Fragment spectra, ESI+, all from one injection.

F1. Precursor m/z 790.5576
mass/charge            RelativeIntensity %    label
60.082                 4
67.055                 4
71.074                 3
81.070                 4                      C6H9+
86.097                 29                     C5H12N+
125.000                18                     C2H6O4P+
146.982                7
184.073                100                    C5H15NO4P+
185.077                5
186.078                3
321.227                5                      C16H33O6+
607.470                5                      C33H68O7P+
731.461                4
790.552                10
Annotation: C42H81NO10P+; most likely C42H80NO10P as [M+H]+. No structure assigned. The spectrum may be mixed. It comes off at 675 s. CE 40.

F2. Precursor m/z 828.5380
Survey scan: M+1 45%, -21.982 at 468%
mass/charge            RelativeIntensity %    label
71.073                 12
81.070                 14                     C6H9+
86.097                 62                     C5H12N+
146.982                100                    C2H5NaO4P+
184.074                41
214.231                22
214.257                39
245.018                19                     C7H11NaO6P+
300.978                11
557.379                12
645.464                12
681.378                11
769.463                40                     C39H71NaO11P+ (loss of C3H9N)
828.548                34                     C42H80NNaO11P+ (precursor)
Annotation: A weak lead: PC 34:2;O3, C42H80NO11P, [M+Na]+. It comes off at 675 s. CE 40.

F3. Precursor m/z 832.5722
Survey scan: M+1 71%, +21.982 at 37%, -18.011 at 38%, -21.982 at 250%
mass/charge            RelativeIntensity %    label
60.082                 5                      C3H10N+
67.055                 4
71.073                 3
81.070                 3
86.097                 28                     C5H12N+
95.086                 3
104.107                3
125.000                14                     C2H6O4P+
146.982                11
184.073                100                    C5H15NO4P+
300.979                4
649.515                6
773.504                7
832.574                13                     C44H83NO11P+ (precursor)
Annotation: Ion formula probably C44H83NO11P+. A better scan would help confirm this. It comes off at 677 s. CE 40.

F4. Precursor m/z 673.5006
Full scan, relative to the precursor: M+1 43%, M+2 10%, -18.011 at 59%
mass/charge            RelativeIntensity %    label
55.055                 1                      C4H7+
67.055                 2                      C5H7+
69.070                 1                      C5H9+
79.055                 1                      C6H7+
81.070                 2                      C6H9+
83.086                 1                      C6H11+
93.070                 1                      C7H9+
95.086                 1                      C7H11+
109.101                1                      C8H13+
300.950                2
337.234                11                     C18H34NaO4+
337.273                1
393.260                2                      C21H38NaO5+
673.500                100                    C39H70NaO7+ (precursor)
Annotation: Ion formula probably C39H70NaO7+. It comes off at 678 s. CE 40.

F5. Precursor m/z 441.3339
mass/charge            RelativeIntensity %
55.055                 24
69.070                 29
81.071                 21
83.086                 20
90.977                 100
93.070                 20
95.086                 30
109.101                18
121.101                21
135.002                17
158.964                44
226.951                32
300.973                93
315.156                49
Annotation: Composition C27H46NaO3+; not identified further. This ion alone may not settle the call. The spectrum may be mixed. It comes off at 678 s. CE 40.

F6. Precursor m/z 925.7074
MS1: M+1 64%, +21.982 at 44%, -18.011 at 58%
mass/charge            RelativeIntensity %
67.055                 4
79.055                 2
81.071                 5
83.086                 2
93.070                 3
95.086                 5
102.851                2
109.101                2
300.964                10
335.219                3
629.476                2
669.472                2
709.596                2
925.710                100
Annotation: By mass alone: 109.101 C8H13+, 95.086 C7H11+, 93.070 C7H9+, 83.086 C6H11+, 81.071 C6H9+, 79.055 C6H7+, 67.055 C5H7+. No confident formula. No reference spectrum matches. It comes off at 678 s. CE 40.

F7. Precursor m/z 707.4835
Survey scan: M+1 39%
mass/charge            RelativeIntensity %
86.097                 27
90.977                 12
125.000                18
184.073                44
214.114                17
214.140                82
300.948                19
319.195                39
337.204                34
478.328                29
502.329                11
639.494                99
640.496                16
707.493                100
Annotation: By mass alone: 86.097 C5H12N+. No confident formula. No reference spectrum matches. It comes off at 678 s. CE 40.

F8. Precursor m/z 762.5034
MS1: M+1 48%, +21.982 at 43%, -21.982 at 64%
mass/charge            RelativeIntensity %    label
67.055                 5                      C5H7+
81.070                 6                      C6H9+
86.097                 7                      C5H12N+
95.086                 5                      C7H11+
120.966                10
125.000                5
184.073                23
185.077                7
186.078                7
195.003                8                      C3H9NaO6P+
337.273                7
457.232                100                    C21H39NaO7P+
458.236                5
762.492                11
Annotation: Ion formula probably C41H74NNaO8P+. It comes off at 678 s. CE 40.
Chance of each structure for C41H74NO8P [M+Na]+: LNAPE 18:2/N-18:2, CCCCCC=CCC=CCCCCCCCC(=O)NCCOP(=O)(O)OCC(O)COC(=O)CCCCCCCC=CCC=CCCCCC, p=30% | none of these, p=70%

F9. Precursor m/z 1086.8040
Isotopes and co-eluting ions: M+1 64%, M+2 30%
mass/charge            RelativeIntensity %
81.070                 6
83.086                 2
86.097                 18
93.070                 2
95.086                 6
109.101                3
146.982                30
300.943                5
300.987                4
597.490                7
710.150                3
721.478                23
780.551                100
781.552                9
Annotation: By mass alone: 95.086 C7H11+, 86.097 C5H12N+, 81.070 C6H9+. Possible markers: 86.097 (leucine or isoleucine immonium). No confident formula. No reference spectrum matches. It comes off at 678 s. CE 40.

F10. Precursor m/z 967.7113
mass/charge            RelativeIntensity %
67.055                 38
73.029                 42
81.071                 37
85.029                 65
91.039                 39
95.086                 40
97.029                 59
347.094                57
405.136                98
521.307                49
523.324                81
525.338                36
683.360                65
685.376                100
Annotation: By mass alone: 97.029 C5H5O2+, 95.086 C7H11+, 91.039 C3H7O3+, 85.029 C4H5O2+, 81.071 C6H9+, 73.029 C3H5O2+, 67.055 C5H7+. No confident formula. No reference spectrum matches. The spectrum may be mixed. It comes off at 678 s. CE 40.

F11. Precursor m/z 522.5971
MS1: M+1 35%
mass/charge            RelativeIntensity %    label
57.071                 9                      C4H9+
58.064                 3
58.068                 2
71.086                 5                      C5H11+
85.102                 2                      C6H13+
86.097                 1                      C5H12N+
104.107                1
184.074                2
270.316                2                      C18H40N+
300.945                1
522.597                100                    C36H76N+ (precursor)
Annotation: C36H76N+; most likely C36H75N as [M+H]+. No structure assigned. Likely class: Organonitrogen compounds. It comes off at 679 s. CE 40.
Chance of each structure for C36H75N [M+H]+: N,N-dimethyltetratriacontan-1-amine, CCCCCCCCCCCCCCCCCCCCCCCCCCCCCCCCCCN(C)C, p=16% | N-methylpentatriacontan-1-amine, CCCCCCCCCCCCCCCCCCCCCCCCCCCCCCCCCCCNC, p=6% | N,N-Didodecyl-1-dodecanamine, CCCCCCCCCCCCN(CCCCCCCCCCCC)CCCCCCCCCCCC, p=6% | hexatriacontan-1-amine, CCCCCCCCCCCCCCCCCCCCCCCCCCCCCCCCCCCCN, p=6% | none of these, p=66%

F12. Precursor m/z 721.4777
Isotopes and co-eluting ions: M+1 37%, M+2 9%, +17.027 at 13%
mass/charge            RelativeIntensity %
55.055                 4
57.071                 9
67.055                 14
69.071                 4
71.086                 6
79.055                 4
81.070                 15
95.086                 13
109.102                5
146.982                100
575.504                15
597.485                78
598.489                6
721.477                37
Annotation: By mass alone: 95.086 C7H11+, 81.070 C6H9+, 71.086 C5H11+, 67.055 C5H7+, 57.071 C4H9+. Formula candidates: C39H71NaO8P+ 0.46. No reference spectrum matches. It comes off at 680 s. CE 40.

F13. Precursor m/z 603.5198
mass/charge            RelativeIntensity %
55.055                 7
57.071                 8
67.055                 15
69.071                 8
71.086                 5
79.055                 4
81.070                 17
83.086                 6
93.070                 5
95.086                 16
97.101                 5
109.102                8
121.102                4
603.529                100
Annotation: Formula candidates: C35H71O7+ 0.86. Top candidate: [M+H]+ of C35H70O7. If C35H71O7+: main product ions: 121.102 C9H13+, 109.102 C8H13+, 97.101 C7H13+, 95.086 C7H11+, 93.070 C7H9+, 83.086 C6H11+, 81.070 C6H9+, 79.055 C6H7+, 71.086 C5H11+, 69.071 C5H9+, 67.055 C5H7+, 57.071 C4H9+, 55.055 C4H7+. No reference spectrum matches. It comes off at 681 s. CE 40.

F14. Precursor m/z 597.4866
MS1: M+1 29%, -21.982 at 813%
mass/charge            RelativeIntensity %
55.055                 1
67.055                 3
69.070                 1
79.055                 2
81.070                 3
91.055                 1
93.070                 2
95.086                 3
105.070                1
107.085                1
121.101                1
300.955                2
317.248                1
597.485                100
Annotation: By mass alone: 121.101 C9H13+, 107.085 C8H11+, 105.070 C8H9+, 95.086 C7H11+, 93.070 C7H9+, 91.055 C7H7+, 81.070 C6H9+, 79.055 C6H7+, 69.070 C5H9+, 67.055 C5H7+, 55.055 C4H7+. Possible markers: 91.055 (benzyl or tropylium). No confident formula. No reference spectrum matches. It comes off at 681 s. CE 40.

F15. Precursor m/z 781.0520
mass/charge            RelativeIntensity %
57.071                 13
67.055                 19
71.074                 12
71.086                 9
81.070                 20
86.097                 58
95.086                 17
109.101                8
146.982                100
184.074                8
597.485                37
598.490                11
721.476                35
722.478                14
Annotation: By mass alone: 109.101 C8H13+, 95.086 C7H11+, 86.097 C5H12N+, 81.070 C6H9+, 71.086 C5H11+, 67.055 C5H7+, 57.071 C4H9+. No confident formula. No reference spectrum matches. The spectrum may be mixed. It comes off at 681 s. CE 40.

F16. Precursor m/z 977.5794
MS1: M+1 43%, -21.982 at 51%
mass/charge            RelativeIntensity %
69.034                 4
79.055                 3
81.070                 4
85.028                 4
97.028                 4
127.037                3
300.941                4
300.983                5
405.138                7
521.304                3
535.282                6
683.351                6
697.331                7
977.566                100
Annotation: By mass alone: 85.028 C4H5O2+, 81.070 C6H9+, 79.055 C6H7+, 69.034 C4H5O+. No confident formula. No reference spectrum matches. It comes off at 682 s. CE 40.

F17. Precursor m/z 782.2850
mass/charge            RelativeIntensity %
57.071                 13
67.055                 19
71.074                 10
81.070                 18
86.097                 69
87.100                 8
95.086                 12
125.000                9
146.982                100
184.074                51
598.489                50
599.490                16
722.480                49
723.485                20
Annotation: By mass alone: 95.086 C7H11+, 86.097 C5H12N+, 81.070 C6H9+, 67.055 C5H7+, 57.071 C4H9+. No confident formula. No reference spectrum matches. The spectrum may be mixed. It comes off at 682 s. CE 40.

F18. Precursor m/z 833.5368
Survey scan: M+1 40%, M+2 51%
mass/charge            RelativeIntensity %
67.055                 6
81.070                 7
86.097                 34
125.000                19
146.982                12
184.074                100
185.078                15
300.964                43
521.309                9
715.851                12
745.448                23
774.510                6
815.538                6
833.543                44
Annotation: By mass alone: 86.097 C5H12N+, 81.070 C6H9+, 67.055 C5H7+. No confident formula. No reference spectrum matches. It comes off at 682 s. CE 40.

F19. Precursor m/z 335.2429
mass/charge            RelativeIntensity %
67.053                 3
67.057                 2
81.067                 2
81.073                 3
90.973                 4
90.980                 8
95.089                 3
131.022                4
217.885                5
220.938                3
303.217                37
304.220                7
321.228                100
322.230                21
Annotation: Losses from the precursor: CH4O to 303.217. Formula candidates: C17H35O6+ 0.27. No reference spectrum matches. The spectrum may be mixed. It comes off at 682 s. CE 40.

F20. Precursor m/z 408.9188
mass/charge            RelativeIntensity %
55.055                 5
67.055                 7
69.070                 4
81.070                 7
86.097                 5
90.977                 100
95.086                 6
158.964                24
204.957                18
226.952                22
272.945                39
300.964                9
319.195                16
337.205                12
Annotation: By mass alone: 95.086 C7H11+, 86.097 C5H12N+, 81.070 C6H9+, 67.055 C5H7+. No confident formula. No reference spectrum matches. The spectrum may be mixed. It comes off at 682 s. CE 40.

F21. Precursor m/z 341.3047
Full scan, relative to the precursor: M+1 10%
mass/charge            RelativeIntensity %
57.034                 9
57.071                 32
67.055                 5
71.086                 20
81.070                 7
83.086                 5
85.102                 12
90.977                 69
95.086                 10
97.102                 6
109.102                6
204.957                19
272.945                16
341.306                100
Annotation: Composition C21H41O3+; not identified further. May be an in-source fragment. It comes off at 683 s. CE 40.

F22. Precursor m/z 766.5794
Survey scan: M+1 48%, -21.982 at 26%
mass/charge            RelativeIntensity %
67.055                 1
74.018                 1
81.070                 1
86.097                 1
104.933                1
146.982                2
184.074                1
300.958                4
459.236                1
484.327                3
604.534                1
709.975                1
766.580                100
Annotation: By mass alone: 86.097 C5H12N+, 81.070 C6H9+, 67.055 C5H7+. No confident formula. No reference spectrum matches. It comes off at 683 s. CE 40.

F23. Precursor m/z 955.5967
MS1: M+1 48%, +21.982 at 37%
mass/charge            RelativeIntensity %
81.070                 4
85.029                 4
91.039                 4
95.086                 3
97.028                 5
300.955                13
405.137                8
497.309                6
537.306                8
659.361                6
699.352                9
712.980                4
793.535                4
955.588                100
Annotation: By mass alone: 95.086 C7H11+, 91.039 C3H7O3+, 85.029 C4H5O2+, 81.070 C6H9+. No confident formula. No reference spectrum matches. It comes off at 684 s. CE 40.

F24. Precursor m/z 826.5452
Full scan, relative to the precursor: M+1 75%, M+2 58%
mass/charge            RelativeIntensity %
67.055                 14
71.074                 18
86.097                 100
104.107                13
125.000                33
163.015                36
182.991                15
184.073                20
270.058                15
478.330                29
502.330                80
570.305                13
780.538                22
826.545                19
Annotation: By mass alone: 104.107 C5H14NO+, 86.097 C5H12N+, 67.055 C5H7+. No confident formula. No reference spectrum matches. It comes off at 684 s. CE 40.

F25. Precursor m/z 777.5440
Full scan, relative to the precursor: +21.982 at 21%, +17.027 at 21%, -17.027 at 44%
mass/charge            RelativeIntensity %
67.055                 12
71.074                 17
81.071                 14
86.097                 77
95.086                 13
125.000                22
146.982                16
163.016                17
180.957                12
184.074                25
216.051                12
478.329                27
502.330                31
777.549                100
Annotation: Likely multiply charged ion. This ion alone may not settle the call. It comes off at 685 s. CE 40.

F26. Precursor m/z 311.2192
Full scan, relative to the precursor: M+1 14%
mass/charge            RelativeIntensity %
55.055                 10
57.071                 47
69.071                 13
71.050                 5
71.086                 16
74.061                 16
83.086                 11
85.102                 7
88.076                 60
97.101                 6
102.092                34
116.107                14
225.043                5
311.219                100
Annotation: Ion formula probably C16H32NaO4+. It comes off at 685 s. CE 40.

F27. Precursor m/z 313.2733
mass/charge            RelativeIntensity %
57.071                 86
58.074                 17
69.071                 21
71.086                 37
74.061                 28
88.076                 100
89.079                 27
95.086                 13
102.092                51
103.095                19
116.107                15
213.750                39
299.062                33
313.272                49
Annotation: Composition C19H37O3+; not identified further. May be an in-source fragment. The spectrum may be mixed. It comes off at 685 s. CE 40.

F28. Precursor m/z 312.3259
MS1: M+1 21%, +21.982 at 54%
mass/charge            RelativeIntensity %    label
55.055                 1                      C4H7+
57.071                 7                      C4H9+
69.071                 1                      C5H9+
71.049                 1                      C4H7O+
71.086                 2                      C5H11+
74.061                 2                      C3H8NO+
83.086                 1                      C6H11+
85.102                 1                      C6H13+
88.076                 9                      C4H10NO+
97.101                 1                      C7H13+
100.076                1                      C5H10NO+
102.092                5                      C5H12NO+
116.107                2                      C6H14NO+
312.326                100                    C20H42NO+ (precursor)
Annotation: Tentatively Icosanamide, CCCCCCCCCCCCCCCCCCCC(N)=O or a related isomer (C20H41NO, [M+H]+). Likely class: Fatty Acyls. It comes off at 686 s. CE 40.
Chance of each structure for C20H41NO [M+H]+: Icosanamide, CCCCCCCCCCCCCCCCCCCC(N)=O, p=35% | none of these, p=65%

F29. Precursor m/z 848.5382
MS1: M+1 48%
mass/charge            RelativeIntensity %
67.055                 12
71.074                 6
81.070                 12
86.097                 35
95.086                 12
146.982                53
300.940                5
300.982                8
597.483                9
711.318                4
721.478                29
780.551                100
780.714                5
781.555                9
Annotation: By mass alone: 95.086 C7H11+, 86.097 C5H12N+, 81.070 C6H9+, 67.055 C5H7+. Possible markers: 86.097 (leucine or isoleucine immonium). No confident formula. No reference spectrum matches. It comes off at 686 s. CE 40.

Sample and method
Source: Triticum aestivum
Acquired on: Thermo Q Exactive HF-X Orbitrap
Method: positive polarity, C18
Strain: Zhengmai 7698
Extract: 80% methanol
Material: grain
Sample: cultivar: ZM7698; chromatography: Reversed phase; Thermo Hypersil GOLD C18 (100 x 2.1mm, 1.9um)
Study: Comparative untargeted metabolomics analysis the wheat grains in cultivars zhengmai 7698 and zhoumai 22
